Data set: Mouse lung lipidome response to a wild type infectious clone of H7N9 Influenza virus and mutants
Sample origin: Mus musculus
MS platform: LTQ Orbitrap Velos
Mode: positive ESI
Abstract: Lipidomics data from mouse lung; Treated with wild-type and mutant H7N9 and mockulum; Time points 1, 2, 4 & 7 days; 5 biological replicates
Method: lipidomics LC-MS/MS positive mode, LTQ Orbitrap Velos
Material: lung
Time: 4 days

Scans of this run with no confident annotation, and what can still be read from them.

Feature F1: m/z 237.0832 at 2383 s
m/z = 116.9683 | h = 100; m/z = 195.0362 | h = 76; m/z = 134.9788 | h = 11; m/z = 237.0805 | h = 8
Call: Probably not a sample metabolite as such: calcium adduct ion, CaC8H21O3S+.

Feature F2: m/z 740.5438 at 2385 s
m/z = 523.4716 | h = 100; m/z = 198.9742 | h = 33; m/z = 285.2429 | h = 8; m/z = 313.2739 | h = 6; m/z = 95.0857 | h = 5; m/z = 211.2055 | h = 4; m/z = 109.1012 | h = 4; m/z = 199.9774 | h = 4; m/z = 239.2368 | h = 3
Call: Fragments: 523.4716 C33H63O4+, 313.2739 C19H37O3+, 285.2429 C17H33O3+, 211.2055 C14H27O+, 109.1012 C8H13+, 95.0857 C7H11+. Best ion formula, uncertain: C38H79NO10P+.

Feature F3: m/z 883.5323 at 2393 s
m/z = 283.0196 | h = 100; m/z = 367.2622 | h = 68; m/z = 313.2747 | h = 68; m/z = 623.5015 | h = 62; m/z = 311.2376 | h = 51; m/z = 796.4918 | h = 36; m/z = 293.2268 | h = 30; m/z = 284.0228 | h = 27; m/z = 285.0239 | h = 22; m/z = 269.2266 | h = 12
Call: Fragment formulas: 313.2747 C19H37O3+, 311.2376 C22H31O+, 293.2268 C22H29+. Ion formula C47H80O13P+; adduct and structure open.

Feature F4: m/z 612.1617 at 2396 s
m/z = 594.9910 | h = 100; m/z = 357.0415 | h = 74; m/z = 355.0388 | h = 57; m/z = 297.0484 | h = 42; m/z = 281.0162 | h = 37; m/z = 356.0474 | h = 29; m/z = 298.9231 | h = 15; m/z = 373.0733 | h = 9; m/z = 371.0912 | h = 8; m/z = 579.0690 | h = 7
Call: Reads as siloxane background ion. This scan alone may not settle the call.

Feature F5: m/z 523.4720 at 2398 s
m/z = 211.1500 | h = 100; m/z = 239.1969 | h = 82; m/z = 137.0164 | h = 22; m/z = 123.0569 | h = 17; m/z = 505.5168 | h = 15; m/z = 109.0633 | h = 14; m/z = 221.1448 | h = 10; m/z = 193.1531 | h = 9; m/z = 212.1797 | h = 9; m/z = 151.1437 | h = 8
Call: Ion formula C33H63O4+; adduct and structure open. This scan alone may not settle the call.

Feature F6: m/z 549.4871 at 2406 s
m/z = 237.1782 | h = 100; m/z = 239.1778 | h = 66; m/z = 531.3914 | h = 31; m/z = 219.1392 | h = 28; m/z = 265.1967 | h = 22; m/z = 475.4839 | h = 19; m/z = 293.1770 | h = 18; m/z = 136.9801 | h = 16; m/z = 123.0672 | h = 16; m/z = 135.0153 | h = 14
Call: Ion formula C35H65O4+; adduct and structure open. This scan alone may not settle the call.

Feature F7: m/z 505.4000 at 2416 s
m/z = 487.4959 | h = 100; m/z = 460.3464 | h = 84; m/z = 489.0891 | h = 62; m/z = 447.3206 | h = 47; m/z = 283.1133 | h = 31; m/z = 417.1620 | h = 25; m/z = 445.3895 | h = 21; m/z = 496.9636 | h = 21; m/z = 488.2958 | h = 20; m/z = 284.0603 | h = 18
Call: Best ion formula, uncertain: C30H53N2O4+. This scan alone may not settle the call. Some main peaks are unassigned, so the spectrum may be mixed.

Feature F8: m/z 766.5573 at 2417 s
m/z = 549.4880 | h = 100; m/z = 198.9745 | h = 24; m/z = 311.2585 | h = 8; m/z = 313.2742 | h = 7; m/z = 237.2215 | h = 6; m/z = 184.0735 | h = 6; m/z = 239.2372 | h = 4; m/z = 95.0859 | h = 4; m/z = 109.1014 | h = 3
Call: Best ion formula, uncertain: C40H81NO10P+.

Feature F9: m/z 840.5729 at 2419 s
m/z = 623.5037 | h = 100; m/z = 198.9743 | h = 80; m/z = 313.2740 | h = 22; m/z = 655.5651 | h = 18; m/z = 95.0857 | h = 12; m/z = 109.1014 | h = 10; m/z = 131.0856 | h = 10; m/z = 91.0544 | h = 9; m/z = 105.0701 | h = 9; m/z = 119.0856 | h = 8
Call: Fragment formulas: 655.5651 C43H75O4+, 313.2740 C19H37O3+, 95.0857 C7H11+. Best ion formula, uncertain: C46H83NO10P+.

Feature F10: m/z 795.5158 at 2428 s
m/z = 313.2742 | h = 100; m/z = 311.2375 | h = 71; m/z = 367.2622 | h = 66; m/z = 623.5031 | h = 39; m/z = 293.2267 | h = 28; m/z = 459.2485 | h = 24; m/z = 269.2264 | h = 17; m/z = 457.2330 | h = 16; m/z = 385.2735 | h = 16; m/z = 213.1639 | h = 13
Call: Fragment formulas: 313.2742 C19H37O3+, 311.2375 C22H31O+, 293.2267 C22H29+, 269.2264 C20H29+, 213.1639 C16H21+. Likely formula C44H77O11P ([M+H-H2O]+, ion C44H76O10P+). Class: Glycerophospholipids.

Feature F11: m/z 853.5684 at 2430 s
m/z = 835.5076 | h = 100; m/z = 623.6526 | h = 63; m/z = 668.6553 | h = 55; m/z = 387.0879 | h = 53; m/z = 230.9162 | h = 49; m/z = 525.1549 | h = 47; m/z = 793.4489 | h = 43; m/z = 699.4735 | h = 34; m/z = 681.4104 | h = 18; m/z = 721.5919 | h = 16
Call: Best ion formula, uncertain: C46H82N2O10P+. Another ion of the same compound would help confirm this. Some main peaks are unassigned, so the spectrum may be mixed.

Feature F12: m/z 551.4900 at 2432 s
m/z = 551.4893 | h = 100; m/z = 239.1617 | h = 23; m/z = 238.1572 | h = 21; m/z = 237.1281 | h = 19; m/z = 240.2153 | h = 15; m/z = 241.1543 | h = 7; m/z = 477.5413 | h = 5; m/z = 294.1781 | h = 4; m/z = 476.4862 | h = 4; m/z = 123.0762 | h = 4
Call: No formula scored well. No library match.

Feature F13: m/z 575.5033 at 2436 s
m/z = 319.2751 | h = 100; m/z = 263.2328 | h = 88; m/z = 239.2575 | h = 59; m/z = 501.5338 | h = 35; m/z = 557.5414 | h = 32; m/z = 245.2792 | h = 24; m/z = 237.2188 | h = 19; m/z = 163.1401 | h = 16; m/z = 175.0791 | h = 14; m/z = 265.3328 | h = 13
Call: Best ion formula, uncertain: C37H67O4+. Some main peaks are unassigned, so the spectrum may be mixed.

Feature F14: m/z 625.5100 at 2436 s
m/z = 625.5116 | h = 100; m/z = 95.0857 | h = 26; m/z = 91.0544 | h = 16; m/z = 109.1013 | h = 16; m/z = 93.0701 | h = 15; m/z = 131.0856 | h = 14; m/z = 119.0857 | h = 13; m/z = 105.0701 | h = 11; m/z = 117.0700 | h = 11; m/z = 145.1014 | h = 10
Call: Best ion formula, uncertain: C41H67O4+. The selected precursor is its M+2 isotope peak.

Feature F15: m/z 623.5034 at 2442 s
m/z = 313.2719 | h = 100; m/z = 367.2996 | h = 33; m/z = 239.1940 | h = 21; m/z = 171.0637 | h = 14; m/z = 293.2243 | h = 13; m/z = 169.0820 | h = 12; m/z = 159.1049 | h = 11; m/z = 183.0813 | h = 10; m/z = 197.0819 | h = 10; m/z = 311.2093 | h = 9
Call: Ion formula C41H67O4+; adduct and structure open. This scan alone may not settle the call.

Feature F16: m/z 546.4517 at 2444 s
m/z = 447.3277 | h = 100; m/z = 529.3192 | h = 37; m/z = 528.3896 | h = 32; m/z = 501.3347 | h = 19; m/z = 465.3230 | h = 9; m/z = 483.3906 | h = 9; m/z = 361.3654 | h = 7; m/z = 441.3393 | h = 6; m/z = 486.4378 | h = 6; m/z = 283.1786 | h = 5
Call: Best ion formula, uncertain: C34H60NO4+. This scan alone may not settle the call. Some main peaks are unassigned, so the spectrum may be mixed.

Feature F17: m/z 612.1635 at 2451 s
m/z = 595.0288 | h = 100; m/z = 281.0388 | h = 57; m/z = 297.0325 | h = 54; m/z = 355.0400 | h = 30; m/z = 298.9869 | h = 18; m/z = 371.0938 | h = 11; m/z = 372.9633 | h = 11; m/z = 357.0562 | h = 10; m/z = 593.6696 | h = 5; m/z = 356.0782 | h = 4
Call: Reads as siloxane background ion. This scan alone may not settle the call.

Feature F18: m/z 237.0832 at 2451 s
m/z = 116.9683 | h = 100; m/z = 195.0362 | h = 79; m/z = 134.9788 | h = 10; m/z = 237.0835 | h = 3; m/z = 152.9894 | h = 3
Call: Probably not a sample metabolite as such: calcium adduct ion, CaC8H21O3S+.

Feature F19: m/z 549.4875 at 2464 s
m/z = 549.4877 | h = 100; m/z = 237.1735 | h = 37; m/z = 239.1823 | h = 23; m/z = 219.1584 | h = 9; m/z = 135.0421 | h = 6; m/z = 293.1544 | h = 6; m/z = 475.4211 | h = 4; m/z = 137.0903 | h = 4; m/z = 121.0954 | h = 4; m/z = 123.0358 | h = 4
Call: Ion formula C35H65O4+; adduct and structure open. This scan alone may not settle the call.

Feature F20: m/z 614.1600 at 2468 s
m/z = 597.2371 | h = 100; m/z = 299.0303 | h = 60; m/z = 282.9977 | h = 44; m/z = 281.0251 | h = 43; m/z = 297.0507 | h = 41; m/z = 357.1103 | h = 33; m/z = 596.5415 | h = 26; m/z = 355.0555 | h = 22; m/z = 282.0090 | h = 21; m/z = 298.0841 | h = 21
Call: Reads as siloxane background ion. This scan alone may not settle the call.

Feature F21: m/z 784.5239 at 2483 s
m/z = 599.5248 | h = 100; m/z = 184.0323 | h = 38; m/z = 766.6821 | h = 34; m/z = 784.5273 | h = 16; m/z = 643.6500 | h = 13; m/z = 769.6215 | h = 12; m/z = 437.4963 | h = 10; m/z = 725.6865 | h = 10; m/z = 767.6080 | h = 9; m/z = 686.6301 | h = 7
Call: Best ion formula, uncertain: C48H70N3O6+. Another ion of the same compound would help confirm this.

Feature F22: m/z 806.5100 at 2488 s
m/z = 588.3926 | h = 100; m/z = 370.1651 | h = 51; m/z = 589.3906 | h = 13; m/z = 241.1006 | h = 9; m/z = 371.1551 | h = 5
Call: Likely formula C48H69N3O6 ([M+Na]+, ion C48H69N3NaO6+). This scan alone may not settle the call.
Chance of each structure for C48H69N3O6 [M+Na]+: Irganox 3114, CC(C)(C)c1cc(Cn2c(=O)n(Cc3cc(C(C)(C)C)c(O)c(C(C)(C)C)c3)c(=O)n(Cc3cc(C(C)(C)C)c(O)c(C(C)(C)C)c3)c2=O)cc(C(C)(C)C)c1O: 0.30 | something else: 0.70

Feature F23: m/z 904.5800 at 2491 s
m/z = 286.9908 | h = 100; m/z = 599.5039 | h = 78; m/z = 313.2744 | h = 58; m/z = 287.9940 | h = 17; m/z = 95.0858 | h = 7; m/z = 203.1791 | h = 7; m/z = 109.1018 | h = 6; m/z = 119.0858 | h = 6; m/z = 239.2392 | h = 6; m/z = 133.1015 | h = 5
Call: By mass alone: 119.0858 C9H11+, 109.1018 C8H13+, 95.0858 C7H11+. No formula scored well. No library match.

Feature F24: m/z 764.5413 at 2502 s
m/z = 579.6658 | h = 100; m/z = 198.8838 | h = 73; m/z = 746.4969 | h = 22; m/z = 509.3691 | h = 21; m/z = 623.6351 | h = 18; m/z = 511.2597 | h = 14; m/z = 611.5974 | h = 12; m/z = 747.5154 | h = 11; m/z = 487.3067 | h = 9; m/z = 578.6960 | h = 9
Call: Mass differences fit NH3 to 747.5154. Best ion formula, uncertain: C40H79NO10P+. This scan alone may not settle the call. Some main peaks are unassigned, so the spectrum may be mixed.

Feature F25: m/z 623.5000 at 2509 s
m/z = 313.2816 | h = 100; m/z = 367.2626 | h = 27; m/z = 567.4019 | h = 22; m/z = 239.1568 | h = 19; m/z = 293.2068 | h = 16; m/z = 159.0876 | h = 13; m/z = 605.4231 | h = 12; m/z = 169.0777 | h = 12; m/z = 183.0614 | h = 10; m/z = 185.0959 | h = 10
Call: Ion formula C41H67O4+; adduct and structure open. This scan alone may not settle the call. Some main peaks are unassigned, so the spectrum may be mixed.

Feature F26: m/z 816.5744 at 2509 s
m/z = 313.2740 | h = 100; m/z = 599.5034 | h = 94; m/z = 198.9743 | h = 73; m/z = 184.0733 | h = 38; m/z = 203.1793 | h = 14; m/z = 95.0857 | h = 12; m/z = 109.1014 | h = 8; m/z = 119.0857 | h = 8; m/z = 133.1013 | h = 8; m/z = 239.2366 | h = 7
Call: By mass alone: 133.1013 C10H13+, 119.0857 C9H11+, 109.1014 C8H13+, 95.0857 C7H11+. No formula scored well. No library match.

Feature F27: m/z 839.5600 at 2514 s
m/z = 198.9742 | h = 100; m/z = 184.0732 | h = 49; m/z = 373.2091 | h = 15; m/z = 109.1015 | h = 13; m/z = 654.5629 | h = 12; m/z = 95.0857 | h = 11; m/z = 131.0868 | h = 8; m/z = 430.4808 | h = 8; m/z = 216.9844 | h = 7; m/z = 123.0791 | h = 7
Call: By mass alone: 109.1015 C8H13+, 95.0857 C7H11+. No formula scored well. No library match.

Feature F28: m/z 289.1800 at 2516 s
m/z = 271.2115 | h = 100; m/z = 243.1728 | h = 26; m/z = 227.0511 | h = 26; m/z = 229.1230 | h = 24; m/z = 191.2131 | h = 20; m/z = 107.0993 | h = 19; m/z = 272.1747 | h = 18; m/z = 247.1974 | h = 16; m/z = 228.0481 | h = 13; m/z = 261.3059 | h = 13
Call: Best ion formula, uncertain: C18H25O3+. Some main peaks are unassigned, so the spectrum may be mixed.

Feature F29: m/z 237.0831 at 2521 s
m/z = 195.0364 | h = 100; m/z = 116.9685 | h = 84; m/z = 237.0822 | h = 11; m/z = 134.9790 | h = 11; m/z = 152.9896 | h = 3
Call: Probably not a sample metabolite as such: calcium adduct ion, CaC8H21O3S+.

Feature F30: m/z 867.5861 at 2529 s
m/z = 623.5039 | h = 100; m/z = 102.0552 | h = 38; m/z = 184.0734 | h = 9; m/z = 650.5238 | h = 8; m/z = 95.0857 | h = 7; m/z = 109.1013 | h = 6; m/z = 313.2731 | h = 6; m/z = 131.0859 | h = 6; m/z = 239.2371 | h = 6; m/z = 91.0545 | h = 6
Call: Likely the lipid PS 41:6 (C47H80NO10P, [M+NH4]+).

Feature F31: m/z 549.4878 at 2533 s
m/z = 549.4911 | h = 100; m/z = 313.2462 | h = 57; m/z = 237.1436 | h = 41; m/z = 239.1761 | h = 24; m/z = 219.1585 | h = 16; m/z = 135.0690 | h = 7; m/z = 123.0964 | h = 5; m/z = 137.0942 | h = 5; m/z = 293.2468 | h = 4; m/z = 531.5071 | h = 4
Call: Ion formula C35H65O4+; adduct and structure open. This scan alone may not settle the call. Some main peaks are unassigned, so the spectrum may be mixed.

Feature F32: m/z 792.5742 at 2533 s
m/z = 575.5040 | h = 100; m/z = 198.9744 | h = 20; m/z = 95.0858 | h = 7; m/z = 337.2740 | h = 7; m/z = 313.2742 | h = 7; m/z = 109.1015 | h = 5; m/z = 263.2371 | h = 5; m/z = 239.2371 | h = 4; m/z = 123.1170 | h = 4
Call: Best ion formula, uncertain: C42H83NO10P+.

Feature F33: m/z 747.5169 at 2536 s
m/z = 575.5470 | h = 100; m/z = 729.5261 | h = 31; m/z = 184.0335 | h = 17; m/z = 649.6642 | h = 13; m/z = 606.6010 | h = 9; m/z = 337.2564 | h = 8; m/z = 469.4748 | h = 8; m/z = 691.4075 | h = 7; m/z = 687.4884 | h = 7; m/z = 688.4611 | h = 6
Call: Best ion formula, uncertain: C40H76O10P+. This scan alone may not settle the call.

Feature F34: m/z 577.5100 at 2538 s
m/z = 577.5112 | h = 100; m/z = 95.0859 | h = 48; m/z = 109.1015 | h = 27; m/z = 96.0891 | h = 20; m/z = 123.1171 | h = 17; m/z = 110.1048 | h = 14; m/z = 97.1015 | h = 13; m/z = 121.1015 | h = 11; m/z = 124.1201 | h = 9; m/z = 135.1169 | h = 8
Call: By mass alone: 123.1171 C9H15+, 121.1015 C9H13+, 109.1015 C8H13+, 97.1015 C7H13+, 95.0859 C7H11+. No formula scored well. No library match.
